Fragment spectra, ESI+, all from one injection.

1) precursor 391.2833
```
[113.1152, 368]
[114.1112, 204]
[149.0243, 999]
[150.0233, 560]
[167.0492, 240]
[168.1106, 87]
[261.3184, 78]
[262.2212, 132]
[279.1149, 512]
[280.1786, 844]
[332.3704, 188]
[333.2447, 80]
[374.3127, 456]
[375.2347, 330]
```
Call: Best ion formula, uncertain: C24H39O4+. Some main peaks are unassigned, so the spectrum may be mixed. It comes off at 29.8 min.

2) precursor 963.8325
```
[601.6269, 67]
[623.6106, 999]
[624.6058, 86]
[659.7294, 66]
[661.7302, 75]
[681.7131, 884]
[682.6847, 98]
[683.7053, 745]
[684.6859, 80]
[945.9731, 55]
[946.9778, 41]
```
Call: Best ion formula, uncertain: C61H112NaO6+. It comes off at 29.6 min.
Peaks: 681.7131 = C45H93O3+

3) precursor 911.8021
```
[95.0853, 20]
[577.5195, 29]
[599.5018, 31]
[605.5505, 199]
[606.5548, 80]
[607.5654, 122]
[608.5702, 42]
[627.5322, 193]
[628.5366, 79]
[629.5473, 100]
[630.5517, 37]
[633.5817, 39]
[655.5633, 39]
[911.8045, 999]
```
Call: C57H108NaO6+; most likely C57H108O6 as [M+Na]+. No structure assigned. Likely class: Glycerolipids. It comes off at 29.5 min.
Peaks: 911.8045 = precursor | 655.5633 = C41H76NaO4+ | 633.5817 = C41H77O4+ | 629.5473 = C39H74NaO4+ | 627.5322 = C39H72NaO4+ | 607.5654 = C39H75O4+ | 605.5505 = C39H73O4+ | 599.5018 = C37H68NaO4+ | 577.5195 = C37H69O4+ | 95.0853 = C7H11+

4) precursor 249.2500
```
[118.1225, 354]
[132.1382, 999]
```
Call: No formula scored well. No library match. It comes off at 29.8 min.

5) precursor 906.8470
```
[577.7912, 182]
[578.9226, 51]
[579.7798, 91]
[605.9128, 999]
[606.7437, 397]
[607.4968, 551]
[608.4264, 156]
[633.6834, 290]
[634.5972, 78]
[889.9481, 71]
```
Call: Best ion formula, uncertain: C57H112NO6+. Some main peaks are unassigned, so the spectrum may be mixed. It comes off at 29.5 min.

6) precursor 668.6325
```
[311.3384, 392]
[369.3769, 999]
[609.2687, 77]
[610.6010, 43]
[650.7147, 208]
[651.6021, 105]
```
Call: The ion is C45H82NO2+. A better scan would help confirm this. Some main peaks are unassigned, so the spectrum may be mixed. It comes off at 29.5 min.

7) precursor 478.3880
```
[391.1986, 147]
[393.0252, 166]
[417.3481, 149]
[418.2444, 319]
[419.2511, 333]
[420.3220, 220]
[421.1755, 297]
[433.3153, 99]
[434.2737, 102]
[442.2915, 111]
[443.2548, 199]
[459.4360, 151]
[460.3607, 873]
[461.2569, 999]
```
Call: Best ion formula, uncertain: C29H52NO4+. It comes off at 29.9 min.

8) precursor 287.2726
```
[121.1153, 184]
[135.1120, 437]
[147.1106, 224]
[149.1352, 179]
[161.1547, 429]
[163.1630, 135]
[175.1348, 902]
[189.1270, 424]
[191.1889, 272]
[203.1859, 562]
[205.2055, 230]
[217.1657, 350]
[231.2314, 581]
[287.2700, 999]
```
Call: No formula scored well. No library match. It comes off at 29.4 min.

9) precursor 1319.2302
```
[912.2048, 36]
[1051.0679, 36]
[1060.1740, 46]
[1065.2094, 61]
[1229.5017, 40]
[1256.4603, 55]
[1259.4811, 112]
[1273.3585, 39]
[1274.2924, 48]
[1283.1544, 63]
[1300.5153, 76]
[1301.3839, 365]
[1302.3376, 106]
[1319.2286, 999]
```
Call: Best ion formula, uncertain: C90H160NO4+. Another ion of the same compound would help confirm this. It comes off at 29.5 min.

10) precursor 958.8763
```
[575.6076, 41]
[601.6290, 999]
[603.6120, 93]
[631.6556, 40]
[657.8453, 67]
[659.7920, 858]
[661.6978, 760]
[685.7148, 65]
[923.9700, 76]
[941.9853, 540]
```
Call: Best ion formula, uncertain: C61H116NO6+. A better scan would help confirm this. It comes off at 29.6 min.

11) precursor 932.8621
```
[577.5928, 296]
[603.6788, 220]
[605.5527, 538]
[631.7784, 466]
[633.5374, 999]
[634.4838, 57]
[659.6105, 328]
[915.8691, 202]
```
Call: The ion is C59H114NO6+. It comes off at 29.4 min.

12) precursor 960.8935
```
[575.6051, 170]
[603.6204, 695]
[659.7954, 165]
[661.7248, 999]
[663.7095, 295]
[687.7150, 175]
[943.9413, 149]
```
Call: Best ion formula, uncertain: C61H118NO6+. It comes off at 30.4 min.

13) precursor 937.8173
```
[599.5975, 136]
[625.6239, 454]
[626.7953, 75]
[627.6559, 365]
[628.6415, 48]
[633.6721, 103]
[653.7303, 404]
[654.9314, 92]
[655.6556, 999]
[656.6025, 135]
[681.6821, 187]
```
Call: The ion is C59H110NaO6+. A better scan would help confirm this. It comes off at 29.5 min.

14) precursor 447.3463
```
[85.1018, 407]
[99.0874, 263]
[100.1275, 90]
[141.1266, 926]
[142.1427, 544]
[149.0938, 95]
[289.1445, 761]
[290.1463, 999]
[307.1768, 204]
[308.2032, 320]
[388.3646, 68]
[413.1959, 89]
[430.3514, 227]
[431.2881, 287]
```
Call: Best ion formula, uncertain: C28H47O4+. Some main peaks are unassigned, so the spectrum may be mixed. It comes off at 30.2 min.

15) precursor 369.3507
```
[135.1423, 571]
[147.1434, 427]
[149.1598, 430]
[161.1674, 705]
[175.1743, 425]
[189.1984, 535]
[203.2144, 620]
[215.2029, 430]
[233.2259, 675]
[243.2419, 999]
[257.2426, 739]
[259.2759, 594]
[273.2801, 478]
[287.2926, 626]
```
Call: Best ion formula, uncertain: C27H45+. A better scan would help confirm this. Some main peaks are unassigned, so the spectrum may be mixed. It comes off at 30.4 min.

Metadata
Species: Homo sapiens
MS platform: LTQ Velos ETD
Clinical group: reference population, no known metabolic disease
Material: blood plasma
Method: LC-MS/MS lipidomics positive mode
Dataset: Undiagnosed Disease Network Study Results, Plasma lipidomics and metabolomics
